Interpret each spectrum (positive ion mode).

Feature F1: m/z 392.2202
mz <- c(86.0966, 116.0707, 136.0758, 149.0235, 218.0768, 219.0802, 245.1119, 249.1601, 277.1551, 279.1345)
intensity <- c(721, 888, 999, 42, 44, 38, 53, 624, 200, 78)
label <- c("C5H12N+", "C5H10NO2+", "C8H10NO+", "C8H5O3+", "C7H12N3O5+", NA, NA, "C14H21N2O2+", "C15H21N2O3+", "C14H19N2O4+")
Ion C20H30N3O5+, likely [M+H]+ of C20H29N3O5; structure open. Class: Carboxylic acids and derivatives. It comes off at 1.9 min.
Ranked candidates for C20H29N3O5 [M+H]+: 20% Leu-Tyr-Pro, CC(C)CC(N)C(=O)NC(Cc1ccc(O)cc1)C(=O)N1CCCC1C(=O)O | 11% Ile-Tyr-Pro, CCC(C)C(N)C(=O)NC(Cc1ccc(O)cc1)C(=O)N1CCCC1C(=O)O | 69% something else

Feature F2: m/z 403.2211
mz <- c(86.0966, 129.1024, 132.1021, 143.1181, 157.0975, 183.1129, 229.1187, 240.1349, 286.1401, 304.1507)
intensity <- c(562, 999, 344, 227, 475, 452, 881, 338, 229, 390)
label <- c("C5H12N+", "C6H13N2O+", "C6H14NO2+", "C7H15N2O+", "C7H13N2O2+", "C9H15N2O2+", "C10H17N2O4+", "C11H18N3O3+", "C12H20N3O5+", "C12H22N3O6+ loss of C5H9NO")
Tentative composition C17H31N4O7+. A better scan would help confirm this. It comes off at 1.8 min.

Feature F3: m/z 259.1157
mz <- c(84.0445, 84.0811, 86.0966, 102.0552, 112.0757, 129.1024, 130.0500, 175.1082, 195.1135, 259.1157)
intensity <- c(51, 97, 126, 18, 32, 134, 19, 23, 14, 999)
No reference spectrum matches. Candidate ion formulas, none certain: C8H15N6O4+ (81% of fragment height). Low-mass fragments fit 129.1024 C6H13N2O+, 112.0757 C6H10NO+, 102.0552 C4H8NO2+, 86.0966 C5H12N+, 84.0811 C5H10N+, 84.0445 C4H6NO+. Possible markers: 86.0966 (leucine or isoleucine immonium), 84.0811 (lysine or pipecolate immonium), 84.0445 (glutamate or glutamine fragment). It comes off at 1.7 min.

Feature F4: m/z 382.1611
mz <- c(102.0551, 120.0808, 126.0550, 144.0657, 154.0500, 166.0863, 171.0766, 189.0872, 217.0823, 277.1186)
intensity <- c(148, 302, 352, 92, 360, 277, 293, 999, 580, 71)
label <- c("C4H8NO2+", "C8H10N+", "C6H8NO2+", "C6H10NO3+", "C7H8NO3+", "C9H12NO2+", "C7H11N2O3+", "C7H13N2O4+", "C8H13N2O5+", "C14H17N2O4+")
[M+H]+ of C17H23N3O7; probably Ser-Glu-Phe, NC(CO)C(=O)NC(CCC(=O)O)C(=O)NC(Cc1ccccc1)C(=O)O or a near isomer. It comes off at 1.8 min.
Ranked candidates for C17H23N3O7 [M+H]+: 75% Ser-Glu-Phe, NC(CO)C(=O)NC(CCC(=O)O)C(=O)NC(Cc1ccccc1)C(=O)O | 25% something else

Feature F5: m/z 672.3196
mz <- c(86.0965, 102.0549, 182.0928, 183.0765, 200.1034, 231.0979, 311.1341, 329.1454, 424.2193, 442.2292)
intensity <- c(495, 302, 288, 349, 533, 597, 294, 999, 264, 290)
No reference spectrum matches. Candidate ion formulas, none certain: C27H50N3O16+ (97% of fragment height). Low-mass fragments fit 102.0549 C4H8NO2+, 86.0965 C5H12N+. Possible markers: 86.0965 (leucine or isoleucine immonium). It comes off at 1.9 min.

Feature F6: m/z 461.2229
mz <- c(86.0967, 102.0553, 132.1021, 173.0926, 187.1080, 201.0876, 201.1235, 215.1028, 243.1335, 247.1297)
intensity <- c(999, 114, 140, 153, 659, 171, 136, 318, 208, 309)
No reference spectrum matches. No confident formula. Low-mass fragments fit 173.0926 C7H13N2O3+, 132.1021 C6H14NO2+, 102.0553 C4H8NO2+, 86.0967 C5H12N+. Possible markers: 86.0967 (leucine or isoleucine immonium). It comes off at 1.7 min.

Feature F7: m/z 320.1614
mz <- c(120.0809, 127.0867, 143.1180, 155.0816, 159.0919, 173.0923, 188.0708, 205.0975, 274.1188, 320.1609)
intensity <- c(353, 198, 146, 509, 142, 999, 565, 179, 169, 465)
label <- c("C8H10N+", "C6H11N2O+", "C7H15N2O+", "C7H11N2O2+", "C10H11N2+", "C7H13N2O3+", "C11H10NO2+", "C11H13N2O2+", "C14H16N3O3+ loss of C2H6O", "precursor")
Tentative composition C16H22N3O4+. It comes off at 1.9 min.
Ranked candidates for C16H21N3O4 [M+H]+: 14% Pro-Gly-Phe, O=C(CNC(=O)C1CCCN1)NC(Cc1ccccc1)C(=O)O | 86% something else

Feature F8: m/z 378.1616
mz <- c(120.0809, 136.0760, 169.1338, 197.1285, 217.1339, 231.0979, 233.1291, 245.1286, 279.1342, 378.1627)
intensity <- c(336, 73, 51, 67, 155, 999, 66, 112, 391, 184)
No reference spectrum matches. No confident formula. Low-mass fragments fit 169.1338 C9H17N2O+, 136.0760 C8H10NO+, 120.0809 C8H10N+. Possible markers: 120.0809 (phenylalanine immonium). It comes off at 1.9 min.

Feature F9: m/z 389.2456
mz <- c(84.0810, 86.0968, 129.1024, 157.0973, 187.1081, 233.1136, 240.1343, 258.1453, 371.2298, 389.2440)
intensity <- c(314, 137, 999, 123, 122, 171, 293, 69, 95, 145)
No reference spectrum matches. No confident formula. Low-mass fragments fit 157.0973 C7H13N2O2+, 129.1024 C6H13N2O+, 86.0968 C5H12N+, 84.0810 C5H10N+. Possible markers: 84.0810 (lysine or pipecolate immonium). It comes off at 1.7 min.

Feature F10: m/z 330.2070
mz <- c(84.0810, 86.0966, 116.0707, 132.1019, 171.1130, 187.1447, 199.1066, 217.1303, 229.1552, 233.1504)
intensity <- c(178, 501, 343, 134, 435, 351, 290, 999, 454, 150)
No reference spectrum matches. No confident formula. Low-mass fragments fit 132.1019 C6H14NO2+, 116.0707 C5H10NO2+, 86.0966 C5H12N+, 84.0810 C5H10N+. Possible markers: 86.0966 (leucine or isoleucine immonium), 84.0810 (lysine or pipecolate immonium). It comes off at 1.8 min.

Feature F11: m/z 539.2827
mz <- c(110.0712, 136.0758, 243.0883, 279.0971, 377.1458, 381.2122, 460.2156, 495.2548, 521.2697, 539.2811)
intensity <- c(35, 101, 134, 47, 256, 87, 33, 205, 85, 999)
label <- c("C5H8N3+", "C8H10NO+", "C12H11N4O2+", "C13H15N2O5+", "C17H21N4O6+", NA, NA, NA, NA, "precursor")
Tentative composition C24H39N6O8+. This ion alone may not settle the call. It comes off at 2.0 min.

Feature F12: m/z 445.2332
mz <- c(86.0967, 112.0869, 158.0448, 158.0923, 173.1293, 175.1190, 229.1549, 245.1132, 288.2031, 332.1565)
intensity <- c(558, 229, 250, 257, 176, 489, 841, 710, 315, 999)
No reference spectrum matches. No confident formula. Low-mass fragments fit 173.1293 C8H17N2O2+, 158.0923 C6H12N3O2+, 112.0869 C5H10N3+, 86.0967 C5H12N+. Possible markers: 86.0967 (leucine or isoleucine immonium). It comes off at 1.8 min.

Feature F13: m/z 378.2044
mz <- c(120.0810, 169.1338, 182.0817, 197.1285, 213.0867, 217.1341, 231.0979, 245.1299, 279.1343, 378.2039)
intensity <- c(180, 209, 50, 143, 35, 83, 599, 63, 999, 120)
label <- c("C8H10N+", "C9H17N2O+", "C9H12NO3+", "C10H17N2O2+", NA, "C13H17N2O+", "C9H15N2O5+", NA, "C14H19N2O4+ loss of C5H9NO", "precursor")
Tentatively Val-Pro-Tyr, CC(C)C(N)C(=O)N1CCCC1C(=O)NC(Cc1ccc(O)cc1)C(=O)O or a related isomer (C19H27N3O5, [M+H]+). It comes off at 1.8 min.
Ranked candidates for C19H27N3O5 [M+H]+: 67% Val-Pro-Tyr, CC(C)C(N)C(=O)N1CCCC1C(=O)NC(Cc1ccc(O)cc1)C(=O)O | 33% something else

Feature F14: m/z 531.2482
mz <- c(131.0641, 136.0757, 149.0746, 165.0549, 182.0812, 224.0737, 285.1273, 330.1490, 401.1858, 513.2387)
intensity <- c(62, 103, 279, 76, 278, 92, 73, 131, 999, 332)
label <- c("C5H11N2S+", "C8H10NO+", "C5H13N2OS+", "C9H9O3+", "C9H12NO3+", "C11H14NO2S+", NA, "C14H24N3O4S+", "C17H29N4O5S+", "C23H37N4O7S+ loss of H2O")
Ion C23H39N4O8S+, likely [M+H]+ of C23H38N4O8S; structure open. It comes off at 1.8 min.

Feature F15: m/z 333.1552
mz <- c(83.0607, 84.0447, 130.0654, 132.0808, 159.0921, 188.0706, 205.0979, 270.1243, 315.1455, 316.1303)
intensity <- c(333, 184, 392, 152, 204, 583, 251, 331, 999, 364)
label <- c("C4H7N2+", "C4H6NO+", "C9H8N+", "C9H10N+", "C10H11N2+", "C11H10NO2+", "C11H13N2O2+", "C15H16N3O2+ loss of CH5NO2", "C16H19N4O3+ loss of H2O", "C16H18N3O4+ loss of NH3")
Tentatively Glutaminyl-tryptophan, NC(=O)CCC(N)C(=O)NC(Cc1c[nH]c2ccccc12)C(=O)O or a related isomer (C16H20N4O4, [M+H]+). Class: Carboxylic acids and derivatives. It comes off at 1.9 min.
Ranked candidates for C16H20N4O4 [M+H]+: 65% Glutaminyl-tryptophan, NC(=O)CCC(N)C(=O)NC(Cc1c[nH]c2ccccc12)C(=O)O | 4% NC(=O)C(N)CCC(=O)NC(Cc1c[nH]c2ccccc12)C(=O)O | 31% something else

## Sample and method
Sample origin: Bacillus subtilis
Acquired on: Q Exactive
Study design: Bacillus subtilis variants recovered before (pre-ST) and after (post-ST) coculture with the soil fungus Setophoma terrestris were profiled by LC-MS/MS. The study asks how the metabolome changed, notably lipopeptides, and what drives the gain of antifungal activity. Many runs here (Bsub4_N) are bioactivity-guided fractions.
Study: Bacillus-Fungus interaction IV
